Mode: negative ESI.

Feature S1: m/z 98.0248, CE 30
98.0247 | 100 (C4H4NO2- precursor); 78.9590 | 2; 71.0137 | 4 (C3H3O2-); 70.0297 | 1 (C3H4NO-); 55.0189 | 3 (C3H3O-); 49.9667 | 1
What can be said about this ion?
C4H4NO2-; most likely C4H5NO2 as [M-H]-. No structure assigned. This scan alone may not settle the call. Retention time: 1.4 min.
Structure candidates for C4H5NO2 [M-H]-, most likely first: Succinimide, O=C1CCC(=O)N1 (30%) | Hymexazol, Cc1cc(O)no1 (6%) | 1,2-oxazol-4-ylmethanol, OCc1cnoc1 (4%) | 5-methyl-1,2-oxazol-4-ol, Cc1oncc1O (3%) | other (57%)

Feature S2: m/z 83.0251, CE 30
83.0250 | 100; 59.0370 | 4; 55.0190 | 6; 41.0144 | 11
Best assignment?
C3H3N2O-; most likely C3H4N2O as [M-H]-. No structure assigned. Retention time: 0.5 min.
Structure candidates for C3H4N2O [M-H]-, most likely first: 1,3-Dihydroimidazol-2-one, O=c1[nH]cc[nH]1 (32%) | other (68%)

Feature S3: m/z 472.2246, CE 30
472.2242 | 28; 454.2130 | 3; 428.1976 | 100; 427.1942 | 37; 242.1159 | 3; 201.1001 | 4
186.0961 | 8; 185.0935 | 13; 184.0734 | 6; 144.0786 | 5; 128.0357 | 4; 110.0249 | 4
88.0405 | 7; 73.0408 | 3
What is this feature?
Ion formula C19H31N6O8-; adduct and structure open. What was isolated is the M+1 isotope of that ion. Retention time: 1.5 min.

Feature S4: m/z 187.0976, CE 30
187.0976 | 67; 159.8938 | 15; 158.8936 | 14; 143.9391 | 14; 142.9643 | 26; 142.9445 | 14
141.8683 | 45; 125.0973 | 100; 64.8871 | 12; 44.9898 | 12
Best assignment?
Tentatively Azelaic acid, O=C(O)CCCCCCCC(=O)O (C9H16O4, [M-H]-). Retention time: 0.4 min.

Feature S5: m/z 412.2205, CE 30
412.2202 | 100 (C18H30N5O6- precursor); 368.2303 | 2; 323.1725 | 6 (C15H23N4O4-); 244.1302 | 5 (C10H18N3O4-); 243.1464 | 1; 242.1149 | 4 (C10H16N3O4-)
198.1251 | 4 (C9H16N3O2-); 186.1250 | 8 (C8H16N3O2-); 185.0933 | 51 (C8H13N2O3-); 169.0984 | 3 (C8H13N2O2-); 153.0670 | 6 (C7H9N2O2-); 114.0562 | 6 (C5H8NO2-)
88.0404 | 10 (C3H6NO2-); 87.0564 | 5 (C3H7N2O-)
What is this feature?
[M-H]- of C18H31N5O6; probably CC(N)C(=O)NC(C(=O)NCC(=O)N1CCCC1C(=O)NC(C)C(=O)O)C(C)C or a near isomer. Class: Polypeptides. Retention time: 2.9 min.
Structure candidates for C18H31N5O6 [M-H]-, most likely first: CC(N)C(=O)NC(C(=O)NCC(=O)N1CCCC1C(=O)NC(C)C(=O)O)C(C)C (74%) | other (26%)

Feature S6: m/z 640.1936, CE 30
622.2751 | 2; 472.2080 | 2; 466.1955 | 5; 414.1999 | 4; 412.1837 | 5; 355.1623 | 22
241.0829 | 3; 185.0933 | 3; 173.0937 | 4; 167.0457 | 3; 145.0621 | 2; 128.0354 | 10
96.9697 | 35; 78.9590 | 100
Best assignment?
Likely multiply charged ion. This ion alone may not settle the call. The spectrum may be mixed. Retention time: 2.9 min.

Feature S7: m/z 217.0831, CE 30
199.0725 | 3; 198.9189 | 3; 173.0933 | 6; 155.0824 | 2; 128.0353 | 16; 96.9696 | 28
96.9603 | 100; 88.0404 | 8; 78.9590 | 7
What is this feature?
Ion formula C8H13N2O5-; adduct and structure open. Much of the strong signal is not assigned to this ion. The spectrum may be mixed. Retention time: 0.7 min.

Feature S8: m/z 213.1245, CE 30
213.1246 | 100 (C10H17N2O3- precursor); 179.2191 | 5; 169.1350 | 7 (C9H17N2O-); 169.0992 | 5 (C8H13N2O2-); 125.8733 | 53; 114.0560 | 46 (C5H8NO2-)
98.0612 | 15 (C5H8NO-); 88.0405 | 8 (C3H6NO2-); 70.0663 | 12 (C4H8N-); 68.0506 | 18 (C4H6N-)
What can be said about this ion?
Ion formula C10H17N2O3-; adduct and structure open. Class: Carboxylic acids and derivatives. May be an in-source fragment. Retention time: 1.7 min.

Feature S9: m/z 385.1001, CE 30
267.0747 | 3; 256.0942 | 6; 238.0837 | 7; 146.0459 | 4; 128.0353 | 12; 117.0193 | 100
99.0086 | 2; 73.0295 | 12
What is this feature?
Tentative formulas, best first: C14H17N4O9-, score 0.90. If right, neutral C14H18N4O9, [M-H]-. If C14H17N4O9-: fragment formulas: 256.0942 C10H14N3O5-, 238.0837 C10H12N3O4-, 128.0353 C5H6NO3-, 117.0193 C4H5O4-, 73.0295 C3H5O2-. Retention time: 1.1 min.

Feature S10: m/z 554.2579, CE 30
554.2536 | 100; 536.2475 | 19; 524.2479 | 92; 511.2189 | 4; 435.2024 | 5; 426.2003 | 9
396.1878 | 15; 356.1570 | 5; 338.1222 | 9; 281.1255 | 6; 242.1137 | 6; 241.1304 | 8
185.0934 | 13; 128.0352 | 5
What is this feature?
Precursor loses H2O to 536.2475, CH2O to 524.2479. Fragments with one fitting formula: 128.0352 C5H6NO3-. Retention time: 2.7 min.

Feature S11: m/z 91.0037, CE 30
45.0231 | 5; 44.9982 | 100 (CHO2-); 43.0188 | 5
What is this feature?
Ion formula C2H3O4-; adduct and structure open. This scan alone may not settle the call. Retention time: 1.4 min.

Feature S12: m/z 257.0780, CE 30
128.0354 | 100 (C5H6NO3-)
What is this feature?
Ion formula C10H13N2O6-; adduct and structure open. This ion alone may not settle the call. Retention time: 1.0 min.

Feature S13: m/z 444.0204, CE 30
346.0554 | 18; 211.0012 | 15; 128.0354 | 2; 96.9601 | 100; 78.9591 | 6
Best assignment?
Likely inorganic or metal-containing ion. Retention time: 0.9 min.

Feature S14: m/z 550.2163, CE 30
550.2151 | 49 (C24H32N5O10- precursor); 533.1895 | 24 (C24H29N4O10-); 532.2054 | 27 (C24H30N5O9-); 515.1789 | 60 (C24H27N4O9-); 503.1794 | 21 (C23H27N4O9-); 485.1682 | 100 (C23H25N4O8-)
441.1781 | 20; 435.1889 | 39 (C20H27N4O7-); 405.1785 | 34 (C19H25N4O6-); 364.1620 | 29; 335.1366 | 20 (C15H19N4O5-); 201.0883 | 37 (C8H13N2O4-)
171.0777 | 58 (C7H11N2O3-); 131.0463 | 21 (C4H7N2O3-)
Which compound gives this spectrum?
Tentatively CC(NC(=O)C(N)CC(=O)O)C(=O)NC(Cc1ccc(O)cc1)C(=O)N1CCCC1C(=O)NC(CO)C(=O)O or a related isomer (C24H33N5O10, [M-H]-). Retention time: 3.0 min.
Structure candidates for C24H33N5O10 [M-H]-, most likely first: CC(NC(=O)C(N)CC(=O)O)C(=O)NC(Cc1ccc(O)cc1)C(=O)N1CCCC1C(=O)NC(CO)C(=O)O (36%) | other (64%)

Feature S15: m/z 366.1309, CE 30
348.1194 | 11 (C16H18N3O6-); 331.0953 | 7; 318.1100 | 8 (C15H16N3O5-); 301.0836 | 24 (C15H13N2O5-); 249.0881 | 5 (C12H13N2O4-); 244.0617 | 100 (C13H10NO4-)
200.0709 | 18 (C12H10NO2-); 164.0720 | 13 (C9H10NO2-); 155.0466 | 9 (C6H7N2O3-); 116.0720 | 9 (C5H10NO2-); 109.0170 | 84 (C5H3NO2-•); 103.0512 | 97 (C3H7N2O2-)
96.0092 | 9 (C4H2NO2-); 73.0408 | 17 (C2H5N2O-)
Best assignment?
Tentatively Ser-Asp-Phe, NC(CO)C(=O)NC(CC(=O)O)C(=O)NC(Cc1ccccc1)C(=O)O or a related isomer (C16H21N3O7, [M-H]-). Class: Polypeptides. Retention time: 3.2 min.
Structure candidates for C16H21N3O7 [M-H]-, most likely first: Ser-Asp-Phe, NC(CO)C(=O)NC(CC(=O)O)C(=O)NC(Cc1ccccc1)C(=O)O (55%) | other (45%)

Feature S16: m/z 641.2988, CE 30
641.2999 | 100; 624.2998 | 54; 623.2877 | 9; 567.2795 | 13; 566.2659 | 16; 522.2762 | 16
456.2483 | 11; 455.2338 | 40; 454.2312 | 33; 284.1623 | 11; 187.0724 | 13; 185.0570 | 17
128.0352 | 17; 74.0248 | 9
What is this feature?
C27H42N7O11-; most likely C27H43N7O11 as [M-H]-. No structure assigned. What was isolated is the M+1 isotope of that ion. Retention time: 3.3 min.

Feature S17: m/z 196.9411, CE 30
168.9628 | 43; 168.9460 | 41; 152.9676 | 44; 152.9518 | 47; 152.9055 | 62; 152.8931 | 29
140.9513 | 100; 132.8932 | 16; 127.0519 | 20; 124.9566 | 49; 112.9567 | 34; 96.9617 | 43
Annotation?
Likely inorganic or metal-containing ion. The spectrum may be mixed. Retention time: 0.4 min.

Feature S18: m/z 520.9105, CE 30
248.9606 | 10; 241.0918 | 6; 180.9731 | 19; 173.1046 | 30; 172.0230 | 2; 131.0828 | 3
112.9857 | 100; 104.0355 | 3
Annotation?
Likely inorganic or metal-containing ion. Retention time: 0.6 min.

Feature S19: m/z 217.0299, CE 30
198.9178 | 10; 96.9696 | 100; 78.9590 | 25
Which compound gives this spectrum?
C5H12O7P-; most likely C5H13O7P as [M-H]-. No structure assigned. What was isolated is the M+2 isotope of that ion. Retention time: 0.6 min.

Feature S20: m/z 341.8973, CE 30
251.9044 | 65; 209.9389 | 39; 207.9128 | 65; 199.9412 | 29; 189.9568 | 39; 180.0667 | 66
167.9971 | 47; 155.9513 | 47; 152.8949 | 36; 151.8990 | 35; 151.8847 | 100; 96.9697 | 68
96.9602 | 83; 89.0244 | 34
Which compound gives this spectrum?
Likely inorganic or metal-containing ion. The spectrum may be mixed. Retention time: 0.8 min.

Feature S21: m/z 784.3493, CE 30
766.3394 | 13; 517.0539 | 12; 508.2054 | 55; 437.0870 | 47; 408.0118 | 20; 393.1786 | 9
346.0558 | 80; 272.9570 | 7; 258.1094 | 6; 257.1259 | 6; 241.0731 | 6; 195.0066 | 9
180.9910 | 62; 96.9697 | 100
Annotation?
Unknown. The spectrum may be mixed. Retention time: 3.2 min.

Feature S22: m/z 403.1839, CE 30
403.1854 | 46 (C16H27N4O8- precursor); 385.1720 | 65 (C16H25N4O7-); 373.1750 | 18; 355.1642 | 100; 323.1750 | 38; 297.1113 | 18
185.0569 | 25 (C7H9N2O4-); 158.9257 | 23; 145.0623 | 58 (C5H9N2O3-); 128.0358 | 39 (C5H6NO3-); 127.0512 | 63 (C5H7N2O2-); 111.0203 | 28 (C4H3N2O2-)
104.0351 | 26 (C3H6NO3-); 103.0515 | 19 (C3H7N2O2-)
Best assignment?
Ion formula C16H27N4O8-; adduct and structure open. Retention time: 2.5 min.

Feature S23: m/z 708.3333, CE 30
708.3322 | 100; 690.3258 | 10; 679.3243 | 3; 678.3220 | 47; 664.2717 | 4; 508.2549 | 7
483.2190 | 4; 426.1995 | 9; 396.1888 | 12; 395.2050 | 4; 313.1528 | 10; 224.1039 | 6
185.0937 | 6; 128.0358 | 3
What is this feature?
Precursor loses CH2O to 678.3220. Fragments with one fitting formula: 128.0358 C5H6NO3-. Tentative formulas, best first: C38H50N3O8S-, score 0.31. Retention time: 3.0 min.

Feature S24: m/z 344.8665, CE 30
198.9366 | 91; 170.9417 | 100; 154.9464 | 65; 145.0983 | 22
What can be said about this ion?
Likely inorganic or metal-containing ion. Retention time: 0.5 min.

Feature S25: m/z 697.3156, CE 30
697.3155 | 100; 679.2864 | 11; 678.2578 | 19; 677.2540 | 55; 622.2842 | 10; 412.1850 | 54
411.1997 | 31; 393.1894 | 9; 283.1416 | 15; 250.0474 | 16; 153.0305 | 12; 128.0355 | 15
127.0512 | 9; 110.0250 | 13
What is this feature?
Fragments with one fitting formula: 153.0305 C6H5N2O3-, 128.0355 C5H6NO3-, 127.0512 C5H7N2O2-, 110.0250 C5H4NO2-. The spectrum may be mixed. Retention time: 2.9 min.

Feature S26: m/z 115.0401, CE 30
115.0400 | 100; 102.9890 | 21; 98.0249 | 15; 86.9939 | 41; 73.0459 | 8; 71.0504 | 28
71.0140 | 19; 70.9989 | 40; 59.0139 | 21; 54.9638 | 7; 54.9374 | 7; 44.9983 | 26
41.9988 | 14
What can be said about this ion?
C5H7O3-; most likely C5H8O3 as [M-H]-. No structure assigned. Retention time: 0.5 min.

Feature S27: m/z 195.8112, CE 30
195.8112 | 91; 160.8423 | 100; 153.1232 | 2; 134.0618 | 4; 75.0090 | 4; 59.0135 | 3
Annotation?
Likely inorganic or metal-containing ion. This scan alone may not settle the call. Retention time: 2.0 min.

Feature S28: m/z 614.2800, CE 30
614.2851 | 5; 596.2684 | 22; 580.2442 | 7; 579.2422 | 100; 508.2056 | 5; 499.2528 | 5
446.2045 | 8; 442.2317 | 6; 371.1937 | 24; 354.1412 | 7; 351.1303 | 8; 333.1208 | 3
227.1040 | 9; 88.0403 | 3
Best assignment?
Precursor loses H2O to 596.2684, H2O + NH3 to 579.2422. Retention time: 3.2 min.

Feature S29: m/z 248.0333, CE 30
212.0566 | 100 (C9H10NO5-); 152.0353 | 90 (C7H6NO3-); 143.2025 | 6; 97.3768 | 6; 97.0465 | 6; 92.3348 | 5
59.4812 | 6; 57.3738 | 5; 52.5118 | 7
Annotation?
Ion formula C9H11ClNO5-; adduct and structure open. Retention time: 2.2 min.
Structure candidates, most likely first: 1-(4-nitrophenyl)propane-1,2,3-triol, O=[N+]([O-])c1ccc(C(O)C(O)CO)cc1 as [M+Cl]- (10%) | CC(=O)OC1C(=O)CC(CO)(CCl)NC1=O as [M-H]- (3%) | other (87%)

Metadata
Organism or sample type: Lacticaseibacillus casei
Mass spectrometer: Thermo Orbitrap Exploris 120
Genotype: evolved strain
Time: 2 hours
Treatment: hydrogen peroxide oxidative stress
Medium: MRS
Method: negative ion mode, reversed phase
Material: bacterial cells
Dose: 1.5 mM
Title: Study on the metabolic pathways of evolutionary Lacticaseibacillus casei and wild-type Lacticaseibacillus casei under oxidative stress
